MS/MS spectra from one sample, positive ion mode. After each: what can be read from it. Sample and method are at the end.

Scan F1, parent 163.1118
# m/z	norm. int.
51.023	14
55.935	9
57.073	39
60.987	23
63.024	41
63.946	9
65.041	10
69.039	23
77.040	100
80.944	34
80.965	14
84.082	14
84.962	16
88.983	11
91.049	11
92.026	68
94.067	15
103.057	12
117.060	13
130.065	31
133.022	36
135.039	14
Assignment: Low-mass fragments fit 51.023 C4H3+. It comes off at 16.8 min.

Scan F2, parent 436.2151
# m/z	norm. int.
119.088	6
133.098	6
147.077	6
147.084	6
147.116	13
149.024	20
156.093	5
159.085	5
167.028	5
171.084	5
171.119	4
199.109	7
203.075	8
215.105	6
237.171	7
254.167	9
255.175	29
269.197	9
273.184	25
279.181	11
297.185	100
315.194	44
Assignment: Low-mass fragments fit 147.116 C11H15+, 133.098 C5H13N2O2+. It comes off at 17.3 min.

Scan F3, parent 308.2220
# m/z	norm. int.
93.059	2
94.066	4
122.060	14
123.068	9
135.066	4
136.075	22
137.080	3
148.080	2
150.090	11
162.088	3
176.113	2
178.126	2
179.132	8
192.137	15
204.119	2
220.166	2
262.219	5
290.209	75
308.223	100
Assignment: Tentative composition C18H30NO3+. This spectrum alone may not be enough to confirm it. It comes off at 17.5 min.

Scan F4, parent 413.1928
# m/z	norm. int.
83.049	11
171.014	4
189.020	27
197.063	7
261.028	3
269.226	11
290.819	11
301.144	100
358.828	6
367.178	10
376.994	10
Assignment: Tentative composition C22H30NaO6+. It comes off at 17.1 min.
Fragment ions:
- 83.049: C5H7O+
- 301.144: C18H21O4+

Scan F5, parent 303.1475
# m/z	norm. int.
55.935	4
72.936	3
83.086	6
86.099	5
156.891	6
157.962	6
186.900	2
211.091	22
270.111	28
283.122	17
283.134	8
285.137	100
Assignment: Mass differences fit H2O to 285.137. Low-mass fragments fit 83.086 C6H11+. Tentative formulas, best first: C13H24N2O4P+, score 0.20. It comes off at 17.0 min.

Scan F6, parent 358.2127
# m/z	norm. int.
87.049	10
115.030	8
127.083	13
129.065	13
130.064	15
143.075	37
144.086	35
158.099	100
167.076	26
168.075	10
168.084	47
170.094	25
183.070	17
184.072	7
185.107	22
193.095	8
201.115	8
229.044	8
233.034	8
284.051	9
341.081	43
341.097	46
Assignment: Tentative composition C20H28N3O3+. Much of the strong signal is not assigned to this ion. It comes off at 17.5 min.

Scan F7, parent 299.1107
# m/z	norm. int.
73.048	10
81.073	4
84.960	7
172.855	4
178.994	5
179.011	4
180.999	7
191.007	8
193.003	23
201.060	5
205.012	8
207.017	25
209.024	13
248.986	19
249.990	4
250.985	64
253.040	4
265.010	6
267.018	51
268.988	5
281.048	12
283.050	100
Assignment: Tentative composition C12H20NaO7+. Another ion of the same compound would help confirm this. Much of the strong signal is not assigned to this ion. It comes off at 17.6 min.

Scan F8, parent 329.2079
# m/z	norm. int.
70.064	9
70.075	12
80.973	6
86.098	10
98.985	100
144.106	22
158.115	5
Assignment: Tentative composition C16H29N2O5+. Another ion of the same compound would help confirm this. Much of the strong signal is not assigned to this ion. It comes off at 17.3 min.

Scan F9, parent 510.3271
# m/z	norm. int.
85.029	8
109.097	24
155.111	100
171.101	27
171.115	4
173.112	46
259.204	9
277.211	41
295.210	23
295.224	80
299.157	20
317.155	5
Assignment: Tentative composition C24H48NO10+. This spectrum alone may not be enough to confirm it. Much of the strong signal is not assigned to this ion. It comes off at 17.3 min.

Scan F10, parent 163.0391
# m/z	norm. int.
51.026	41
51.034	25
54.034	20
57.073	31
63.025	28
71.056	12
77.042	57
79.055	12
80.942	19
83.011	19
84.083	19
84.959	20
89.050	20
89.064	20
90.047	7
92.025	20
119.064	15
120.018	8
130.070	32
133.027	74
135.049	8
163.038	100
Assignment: C9H7O3+; most likely C9H6O3 as [M+H]+. No structure assigned. Much of the strong signal is not assigned to this ion. It comes off at 16.8 min.

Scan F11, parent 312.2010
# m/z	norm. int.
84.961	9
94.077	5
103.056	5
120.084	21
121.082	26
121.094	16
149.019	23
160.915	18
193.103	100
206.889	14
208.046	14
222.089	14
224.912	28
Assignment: Tentative composition C16H27N2O4+. What was isolated is the M+1 isotope of that ion. It comes off at 17.4 min.

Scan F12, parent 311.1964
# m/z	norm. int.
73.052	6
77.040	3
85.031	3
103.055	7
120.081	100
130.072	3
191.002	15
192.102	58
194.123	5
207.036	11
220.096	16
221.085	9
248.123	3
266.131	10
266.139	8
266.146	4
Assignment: C16H27N2O4+; most likely C16H23NO4 as [M+NH4]+. No structure assigned. Class: Carboxylic acids and derivatives. It comes off at 17.4 min.
Candidates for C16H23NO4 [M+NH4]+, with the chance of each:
- CC(O)C(=O)NC(Cc1ccccc1)C(=O)OC(C)(C)C (0.24)
- other (0.76)
Fragment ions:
- 103.055: C8H7+
- 120.081: C8H10N+
- 192.102: C11H14NO2+
- 266.139: C14H20NO4+

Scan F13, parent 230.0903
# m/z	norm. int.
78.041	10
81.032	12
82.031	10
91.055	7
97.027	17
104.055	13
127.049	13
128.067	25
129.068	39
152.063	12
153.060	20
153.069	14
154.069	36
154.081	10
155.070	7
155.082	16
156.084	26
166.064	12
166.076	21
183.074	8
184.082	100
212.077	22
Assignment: Tentative composition C14H13O3+. What was isolated is the M+1 isotope of that ion. It comes off at 17.2 min.

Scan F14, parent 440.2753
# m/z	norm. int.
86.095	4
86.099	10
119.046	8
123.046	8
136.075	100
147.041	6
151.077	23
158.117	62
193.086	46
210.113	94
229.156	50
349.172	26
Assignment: Tentative composition C22H38N3O6+. Class: Carboxylic acids and derivatives. It comes off at 17.4 min.
Candidates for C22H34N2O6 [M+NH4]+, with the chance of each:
- CCOC(=O)C(Cc1ccc(O)cc1)NC(=O)C(CC(C)C)NC(=O)OC(C)(C)C (0.16)
- other (0.84)
Fragment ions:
- 119.046: C3H7N2O3+
- 136.075: C8H10NO+
- 147.041: C4H7N2O4+
- 193.086: C11H13O3+
- 210.113: C11H16NO3+
- 229.156: C11H21N2O3+

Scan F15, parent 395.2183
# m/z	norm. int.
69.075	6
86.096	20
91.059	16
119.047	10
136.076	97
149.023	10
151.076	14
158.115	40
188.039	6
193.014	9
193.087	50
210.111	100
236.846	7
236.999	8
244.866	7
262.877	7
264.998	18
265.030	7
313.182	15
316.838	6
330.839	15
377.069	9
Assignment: Low-mass fragments fit 151.076 C9H11O2+, 136.076 C8H10NO+, 86.096 C5H12N+. Commonly read as 136.076 (tyrosine immonium), 86.096 (leucine or isoleucine immonium), though other structures fit. It comes off at 17.4 min.

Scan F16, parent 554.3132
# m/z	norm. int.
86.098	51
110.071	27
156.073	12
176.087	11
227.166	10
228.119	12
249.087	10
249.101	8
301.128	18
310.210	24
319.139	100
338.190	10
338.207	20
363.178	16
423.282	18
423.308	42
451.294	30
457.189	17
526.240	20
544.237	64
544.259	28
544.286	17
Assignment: Low-mass fragments fit 110.071 C5H8N3+. Commonly read as 110.071 (histidine immonium), though other structures fit. It comes off at 17.3 min.

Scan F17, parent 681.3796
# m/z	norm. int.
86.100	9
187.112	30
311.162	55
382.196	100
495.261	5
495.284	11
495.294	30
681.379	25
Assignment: Tentative formulas, best first: C34H58NaO12+, score 0.23; C31H57N2O14+, score 0.13. It comes off at 16.8 min.

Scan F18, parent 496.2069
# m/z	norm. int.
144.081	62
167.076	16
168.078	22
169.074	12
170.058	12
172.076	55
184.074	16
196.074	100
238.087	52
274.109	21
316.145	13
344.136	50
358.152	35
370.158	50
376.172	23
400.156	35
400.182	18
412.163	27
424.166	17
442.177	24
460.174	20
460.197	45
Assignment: Tentative composition C26H30N3O7+. It comes off at 17.0 min.
Fragment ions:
- 144.081: C10H10N+
- 168.078: C9H12O3+•
- 169.074: C8H11NO3+•
- 170.058: C8H10O4+•
- 172.076: C11H10NO+
- 184.074: C9H12O4+•
- 196.074: C10H12O4+•
- 238.087: C15H12NO2+
- 274.109: C15H16NO4+
- 316.145: C20H18N3O+
- 344.136: C18H20N2O5+•
- 358.152: C19H22N2O5+•
- 370.158: C25H22O3+•
- 400.156: C25H22NO4+
- 412.163: C22H24N2O6+•
- 424.166: C26H22N3O3+
- 442.177: C26H24N3O4+

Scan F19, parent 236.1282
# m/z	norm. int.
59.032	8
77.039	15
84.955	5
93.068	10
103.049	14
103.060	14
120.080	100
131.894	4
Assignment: C13H18NO3+; most likely C13H17NO3 as [M+H]+. No structure assigned. This scan alone may not settle the call. It comes off at 16.9 min.
Fragment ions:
- 77.039: C6H5+
- 120.080: C8H10N+

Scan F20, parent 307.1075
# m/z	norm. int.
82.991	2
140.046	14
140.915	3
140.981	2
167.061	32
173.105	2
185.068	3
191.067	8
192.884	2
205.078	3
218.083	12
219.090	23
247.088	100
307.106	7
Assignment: C18H15N2O3+; most likely C18H14N2O3 as [M+H]+. No structure assigned. It comes off at 17.0 min.
Fragment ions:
- 140.046: C7H8O3+•
- 167.061: C11H7N2+
- 218.083: C15H10N2+•
- 247.088: C16H11N2O+
- 307.106: precursor

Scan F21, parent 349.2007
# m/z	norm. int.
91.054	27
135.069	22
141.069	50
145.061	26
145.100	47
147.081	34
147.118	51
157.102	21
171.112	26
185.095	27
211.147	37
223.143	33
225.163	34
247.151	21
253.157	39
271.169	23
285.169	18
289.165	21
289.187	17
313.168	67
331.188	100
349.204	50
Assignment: C20H29O5+; most likely C20H28O5 as [M+H]+. No structure assigned. It comes off at 17.4 min.

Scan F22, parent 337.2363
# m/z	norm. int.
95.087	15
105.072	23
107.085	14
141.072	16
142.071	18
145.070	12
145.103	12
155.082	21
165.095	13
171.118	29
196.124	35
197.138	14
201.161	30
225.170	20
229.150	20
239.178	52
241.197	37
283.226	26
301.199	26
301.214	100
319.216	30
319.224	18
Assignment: Tentative composition C20H33O4+. It comes off at 17.2 min.

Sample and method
Source given for the study: vinegar
Acquired on: Agilent 5977B,  TripleTOF5600
Material: commercial vinegar
Title: Comprehensive Metabolomic Comparison of Five Cereal Vinegars Using Non-Targeted and Chemical Isotope Labeling LC-MS Analysis
MassIVE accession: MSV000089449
